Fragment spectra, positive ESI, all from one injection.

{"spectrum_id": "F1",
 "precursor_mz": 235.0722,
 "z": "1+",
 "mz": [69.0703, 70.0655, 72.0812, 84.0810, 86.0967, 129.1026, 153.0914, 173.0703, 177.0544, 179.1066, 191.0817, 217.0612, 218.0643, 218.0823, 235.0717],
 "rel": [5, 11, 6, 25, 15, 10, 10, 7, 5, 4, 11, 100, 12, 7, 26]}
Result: Ion C11H11N2O4+, likely [M+H]+ of C11H10N2O4; structure open. Estimated probability 0.72. Elutes at 127 s.
Peak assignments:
- 173.0703 = C10H9N2O+
- 177.0544 = C10H9O3+
- 191.0817 = C10H11N2O2+
- 217.0612 = C11H9N2O3+
- 235.0717 = C11H11N2O4+ (precursor)

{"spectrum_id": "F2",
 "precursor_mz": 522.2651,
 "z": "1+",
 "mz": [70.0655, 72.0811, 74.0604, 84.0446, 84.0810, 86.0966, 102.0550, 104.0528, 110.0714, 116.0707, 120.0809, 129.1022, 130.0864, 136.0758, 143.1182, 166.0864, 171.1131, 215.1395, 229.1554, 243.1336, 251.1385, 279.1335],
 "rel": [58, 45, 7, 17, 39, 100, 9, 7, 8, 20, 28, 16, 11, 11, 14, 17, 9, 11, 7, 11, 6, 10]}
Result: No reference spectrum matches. No formula scored well. Fragments with one fitting formula: 116.0707 C5H10NO2+, 102.0550 C4H8NO2+, 86.0966 C5H12N+, 84.0810 C5H10N+, 84.0446 C4H6NO+, 74.0604 C3H8NO+, 72.0811 C4H10N+, 70.0655 C4H8N+. Elutes at 127 s.

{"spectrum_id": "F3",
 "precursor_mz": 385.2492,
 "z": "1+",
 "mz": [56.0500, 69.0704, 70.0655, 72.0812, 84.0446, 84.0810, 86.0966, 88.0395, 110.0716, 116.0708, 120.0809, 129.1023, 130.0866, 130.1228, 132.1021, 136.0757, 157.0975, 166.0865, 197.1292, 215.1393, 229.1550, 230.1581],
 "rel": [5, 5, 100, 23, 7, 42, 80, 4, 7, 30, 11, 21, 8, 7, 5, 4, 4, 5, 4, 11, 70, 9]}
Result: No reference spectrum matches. Candidate ion formulas, none certain: C23H33N2O3+ (93% of fragment height). If right, neutral C23H32N2O3, [M+H]+. Under C23H33N2O3+: fragments: 229.1550 C11H21N2O3+, 215.1393 C10H19N2O3+, 197.1292 C10H17N2O2+, 166.0865 C9H12NO2+, 157.0975 C7H13N2O2+, 136.0757 C8H10NO+, 132.1021 C6H14NO2+, 130.1228 C7H16NO+, 116.0708 C5H10NO2+, 88.0395 C3H6NO2+, 86.0966 C5H12N+, 84.0810 C5H10N+, 84.0446 C4H6NO+, 72.0812 C4H10N+, 70.0655 C4H8N+, 69.0704 C5H9+, 56.0500 C3H6N+. Elutes at 128 s.

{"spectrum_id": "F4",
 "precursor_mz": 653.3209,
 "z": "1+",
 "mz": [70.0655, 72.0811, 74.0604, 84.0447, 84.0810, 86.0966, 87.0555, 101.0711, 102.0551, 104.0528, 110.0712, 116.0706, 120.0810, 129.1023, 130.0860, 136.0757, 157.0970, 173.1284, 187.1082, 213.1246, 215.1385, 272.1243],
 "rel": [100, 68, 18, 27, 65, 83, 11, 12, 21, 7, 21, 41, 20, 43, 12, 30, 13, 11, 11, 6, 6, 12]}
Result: Tentative composition C26H46N8NaO10+. Another ion of the same compound would help confirm this. Estimated probability 0.61. Elutes at 128 s.
Peak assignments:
- 70.0655 = C4H8N+
- 72.0811 = C4H10N+
- 74.0604 = C3H8NO+
- 84.0447 = C4H6NO+
- 84.0810 = C5H10N+
- 86.0966 = C5H12N+
- 87.0555 = C3H7N2O+
- 101.0711 = C4H9N2O+
- 102.0551 = C4H8NO2+
- 110.0712 = C5H8N3+
- 116.0706 = C5H10NO2+
- 136.0757 = C8H10NO+
- 157.0970 = C7H13N2O2+
- 173.1284 = C8H17N2O2+
- 187.1082 = C8H15N2O3+
- 215.1385 = C10H19N2O3+

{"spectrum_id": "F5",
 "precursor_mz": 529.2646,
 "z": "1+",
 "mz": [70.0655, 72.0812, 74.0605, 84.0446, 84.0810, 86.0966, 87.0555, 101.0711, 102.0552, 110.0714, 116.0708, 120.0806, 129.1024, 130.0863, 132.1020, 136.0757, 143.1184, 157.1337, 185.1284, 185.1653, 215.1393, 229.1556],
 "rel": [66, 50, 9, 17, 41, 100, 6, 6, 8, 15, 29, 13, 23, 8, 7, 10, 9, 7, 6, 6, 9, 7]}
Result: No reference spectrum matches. No formula scored well. Fragments with one fitting formula: 143.1184 C7H15N2O+, 116.0708 C5H10NO2+, 102.0552 C4H8NO2+, 101.0711 C4H9N2O+, 87.0555 C3H7N2O+, 86.0966 C5H12N+, 84.0810 C5H10N+, 84.0446 C4H6NO+, 74.0605 C3H8NO+, 72.0812 C4H10N+, 70.0655 C4H8N+. Elutes at 128 s.

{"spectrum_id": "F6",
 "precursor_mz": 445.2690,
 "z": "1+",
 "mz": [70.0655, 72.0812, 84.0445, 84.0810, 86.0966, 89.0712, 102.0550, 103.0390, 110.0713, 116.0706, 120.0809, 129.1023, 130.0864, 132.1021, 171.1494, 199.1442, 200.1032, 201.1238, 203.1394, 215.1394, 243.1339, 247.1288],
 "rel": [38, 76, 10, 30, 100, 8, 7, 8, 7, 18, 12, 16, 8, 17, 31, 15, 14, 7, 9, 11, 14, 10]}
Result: Ion C20H37N4O7+, likely [M+H]+ of C20H36N4O7; structure open. A better scan would help confirm this. Estimated probability 0.76. Elutes at 129 s.
Peak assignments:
- 70.0655 = C4H8N+
- 72.0812 = C4H10N+
- 84.0445 = C4H6NO+
- 84.0810 = C5H10N+
- 86.0966 = C5H12N+
- 89.0712 = C3H9N2O+
- 102.0550 = C4H8NO2+
- 103.0390 = C4H7O3+
- 110.0713 = C5H8N3+
- 116.0706 = C5H10NO2+
- 132.1021 = C6H14NO2+
- 171.1494 = C9H19N2O+
- 199.1442 = C10H19N2O2+
- 200.1032 = C8H14N3O3+
- 201.1238 = C9H17N2O3+
- 203.1394 = C9H19N2O3+
- 215.1394 = C10H19N2O3+
- 243.1339 = C11H19N2O4+
- 247.1288 = C10H19N2O5+

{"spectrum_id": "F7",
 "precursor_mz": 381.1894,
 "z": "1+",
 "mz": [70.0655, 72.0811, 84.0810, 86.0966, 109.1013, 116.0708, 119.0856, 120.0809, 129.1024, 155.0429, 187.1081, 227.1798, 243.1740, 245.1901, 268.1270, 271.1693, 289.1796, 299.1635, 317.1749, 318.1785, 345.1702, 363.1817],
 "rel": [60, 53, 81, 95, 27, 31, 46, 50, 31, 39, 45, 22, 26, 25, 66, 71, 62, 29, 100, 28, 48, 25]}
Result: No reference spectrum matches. No formula scored well. Losses from the precursor: 2 H2O to 345.1702, CH2O2 + H2O to 317.1749. Fragments with one fitting formula: 119.0856 C9H11+, 116.0708 C5H10NO2+, 109.1013 C8H13+, 86.0966 C5H12N+, 84.0810 C5H10N+, 72.0811 C4H10N+, 70.0655 C4H8N+. Elutes at 129 s.

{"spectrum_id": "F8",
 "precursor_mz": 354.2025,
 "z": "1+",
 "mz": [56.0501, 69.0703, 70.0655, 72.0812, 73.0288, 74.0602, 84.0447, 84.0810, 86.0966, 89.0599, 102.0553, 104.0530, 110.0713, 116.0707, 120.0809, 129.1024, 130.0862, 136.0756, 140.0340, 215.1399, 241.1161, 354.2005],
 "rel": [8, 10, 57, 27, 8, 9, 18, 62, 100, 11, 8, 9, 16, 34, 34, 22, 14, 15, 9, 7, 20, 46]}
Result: Tentative composition C17H28N3O5+. Another ion of the same compound would help confirm this. Estimated probability 0.69. Elutes at 130 s.
Peak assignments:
- 56.0501 = C3H6N+
- 69.0703 = C5H9+
- 70.0655 = C4H8N+
- 72.0812 = C4H10N+
- 73.0288 = C3H5O2+
- 74.0602 = C3H8NO+
- 84.0447 = C4H6NO+
- 84.0810 = C5H10N+
- 86.0966 = C5H12N+
- 102.0553 = C4H8NO2+
- 110.0713 = C5H8N3+
- 116.0707 = C5H10NO2+
- 136.0756 = C8H10NO+
- 140.0340 = C6H6NO3+
- 215.1399 = C10H19N2O3+
- 354.2005 = C17H28N3O5+ (precursor)

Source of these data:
Sample origin: Mus musculus
Mass spectrometer: Q Exactive
This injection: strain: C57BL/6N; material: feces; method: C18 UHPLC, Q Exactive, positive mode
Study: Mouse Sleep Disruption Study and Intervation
